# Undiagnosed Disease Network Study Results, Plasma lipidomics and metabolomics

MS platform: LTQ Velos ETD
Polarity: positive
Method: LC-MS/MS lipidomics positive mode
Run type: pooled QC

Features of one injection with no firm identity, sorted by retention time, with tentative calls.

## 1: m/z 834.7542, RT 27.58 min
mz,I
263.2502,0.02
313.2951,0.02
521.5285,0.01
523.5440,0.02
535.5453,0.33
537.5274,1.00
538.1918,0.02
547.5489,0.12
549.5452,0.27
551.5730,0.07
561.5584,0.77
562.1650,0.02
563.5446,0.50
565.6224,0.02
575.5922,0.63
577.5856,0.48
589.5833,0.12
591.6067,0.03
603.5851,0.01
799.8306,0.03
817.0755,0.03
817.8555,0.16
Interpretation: Tentative composition C52H100NO6+.

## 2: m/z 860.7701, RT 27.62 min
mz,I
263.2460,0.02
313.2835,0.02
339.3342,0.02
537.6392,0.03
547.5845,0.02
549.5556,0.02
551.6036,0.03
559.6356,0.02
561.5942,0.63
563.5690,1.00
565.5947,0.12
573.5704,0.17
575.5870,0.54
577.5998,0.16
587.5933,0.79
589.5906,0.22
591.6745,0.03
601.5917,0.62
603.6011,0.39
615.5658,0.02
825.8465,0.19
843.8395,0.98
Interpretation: Tentative composition C54H102NO6+.

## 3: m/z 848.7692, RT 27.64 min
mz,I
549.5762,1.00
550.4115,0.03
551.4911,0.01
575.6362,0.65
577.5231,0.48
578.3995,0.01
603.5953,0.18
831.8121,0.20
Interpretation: Tentative composition C53H102NO6+. This scan alone may not settle the call.

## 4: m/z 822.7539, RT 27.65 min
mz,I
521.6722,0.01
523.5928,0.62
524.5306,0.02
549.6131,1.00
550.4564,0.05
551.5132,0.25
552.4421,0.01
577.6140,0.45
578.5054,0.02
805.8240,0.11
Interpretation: Tentative composition C51H100NO6+.

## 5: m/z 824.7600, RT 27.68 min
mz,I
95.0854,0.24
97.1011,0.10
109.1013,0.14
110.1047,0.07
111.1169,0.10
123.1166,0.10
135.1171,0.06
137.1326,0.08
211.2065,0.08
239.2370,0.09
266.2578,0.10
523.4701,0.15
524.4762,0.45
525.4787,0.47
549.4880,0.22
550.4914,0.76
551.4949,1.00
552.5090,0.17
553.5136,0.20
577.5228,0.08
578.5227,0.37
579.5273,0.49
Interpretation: Tentative composition C51H100NO6+. What was isolated is the M+2 isotope of that ion.

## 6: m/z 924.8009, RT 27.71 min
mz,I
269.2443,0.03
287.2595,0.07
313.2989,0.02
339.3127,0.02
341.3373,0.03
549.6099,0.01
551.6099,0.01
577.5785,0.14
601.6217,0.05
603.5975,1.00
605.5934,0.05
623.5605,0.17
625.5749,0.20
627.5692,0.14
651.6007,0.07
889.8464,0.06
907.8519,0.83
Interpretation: Tentative composition C59H106NO6+.
Fragment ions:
  627.5692: C42H75O3+
  625.5749: C39H77O5+
  623.5605: C39H75O5+
  287.2595: C17H35O3+

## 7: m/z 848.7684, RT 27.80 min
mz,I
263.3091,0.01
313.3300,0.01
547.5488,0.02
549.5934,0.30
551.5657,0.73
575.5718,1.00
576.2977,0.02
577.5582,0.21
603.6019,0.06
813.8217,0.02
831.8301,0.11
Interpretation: Composition C53H102NO6+; not identified further. This scan alone may not settle the call.

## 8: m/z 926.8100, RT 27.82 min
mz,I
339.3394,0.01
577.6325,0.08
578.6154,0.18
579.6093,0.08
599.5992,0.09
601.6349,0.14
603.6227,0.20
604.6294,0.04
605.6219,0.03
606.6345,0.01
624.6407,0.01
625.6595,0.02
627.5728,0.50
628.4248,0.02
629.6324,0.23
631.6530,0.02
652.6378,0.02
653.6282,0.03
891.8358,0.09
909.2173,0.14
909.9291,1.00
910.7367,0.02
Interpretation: Tentative composition C59H106NO6+. What was isolated is the M+2 isotope of that ion.

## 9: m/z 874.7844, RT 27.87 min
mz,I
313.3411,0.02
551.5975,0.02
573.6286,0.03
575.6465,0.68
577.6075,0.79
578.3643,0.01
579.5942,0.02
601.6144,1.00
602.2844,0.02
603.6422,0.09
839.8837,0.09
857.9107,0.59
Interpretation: Tentative composition C55H104NO6+.
Fragment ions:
  603.6422: C42H83O+
  575.6465: C41H83+

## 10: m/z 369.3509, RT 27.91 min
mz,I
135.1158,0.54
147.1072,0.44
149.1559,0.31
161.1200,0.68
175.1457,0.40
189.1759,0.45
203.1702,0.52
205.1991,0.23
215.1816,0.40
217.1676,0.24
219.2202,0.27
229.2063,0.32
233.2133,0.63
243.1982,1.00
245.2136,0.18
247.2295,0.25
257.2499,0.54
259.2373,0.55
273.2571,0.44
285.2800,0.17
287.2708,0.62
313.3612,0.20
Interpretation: Tentative composition C27H45+. This scan alone may not settle the call. Much of the strong signal is not assigned to this ion.

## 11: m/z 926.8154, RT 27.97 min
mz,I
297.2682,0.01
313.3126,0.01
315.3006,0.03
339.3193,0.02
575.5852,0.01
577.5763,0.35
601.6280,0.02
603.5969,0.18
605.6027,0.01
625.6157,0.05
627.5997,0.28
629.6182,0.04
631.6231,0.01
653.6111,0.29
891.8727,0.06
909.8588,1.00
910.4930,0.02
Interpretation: Composition C59H108NO6+; not identified further. This scan alone may not settle the call.

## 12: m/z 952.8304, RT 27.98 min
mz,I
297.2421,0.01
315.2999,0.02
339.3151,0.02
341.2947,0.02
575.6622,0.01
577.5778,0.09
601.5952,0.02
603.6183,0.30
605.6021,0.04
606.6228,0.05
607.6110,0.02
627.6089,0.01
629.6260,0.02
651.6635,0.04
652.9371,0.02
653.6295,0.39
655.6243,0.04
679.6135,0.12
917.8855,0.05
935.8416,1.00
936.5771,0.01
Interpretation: Composition C61H110NO6+; not identified further. This scan alone may not settle the call. Much of the strong signal is not assigned to this ion.

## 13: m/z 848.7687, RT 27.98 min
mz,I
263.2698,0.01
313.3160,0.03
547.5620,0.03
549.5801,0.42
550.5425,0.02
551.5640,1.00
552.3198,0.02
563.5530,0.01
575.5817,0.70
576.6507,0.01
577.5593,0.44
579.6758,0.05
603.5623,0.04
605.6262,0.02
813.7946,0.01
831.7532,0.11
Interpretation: Composition C53H102NO6+; not identified further. This scan alone may not settle the call.

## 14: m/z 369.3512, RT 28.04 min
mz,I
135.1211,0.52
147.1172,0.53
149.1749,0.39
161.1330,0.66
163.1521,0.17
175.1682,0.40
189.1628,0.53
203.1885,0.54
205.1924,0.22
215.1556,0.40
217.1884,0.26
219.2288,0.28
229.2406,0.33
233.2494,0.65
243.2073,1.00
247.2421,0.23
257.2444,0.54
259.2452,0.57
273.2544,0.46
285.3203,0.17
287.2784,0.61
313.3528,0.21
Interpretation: Tentative composition C27H45+. This scan alone may not settle the call. Much of the strong signal is not assigned to this ion.

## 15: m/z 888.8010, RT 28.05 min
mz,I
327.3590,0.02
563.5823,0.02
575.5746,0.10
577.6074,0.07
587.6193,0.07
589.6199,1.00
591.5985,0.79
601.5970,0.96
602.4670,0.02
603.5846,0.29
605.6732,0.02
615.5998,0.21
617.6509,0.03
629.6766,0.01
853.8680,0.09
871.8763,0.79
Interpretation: Tentative composition C56H106NO6+. This scan alone may not settle the call.
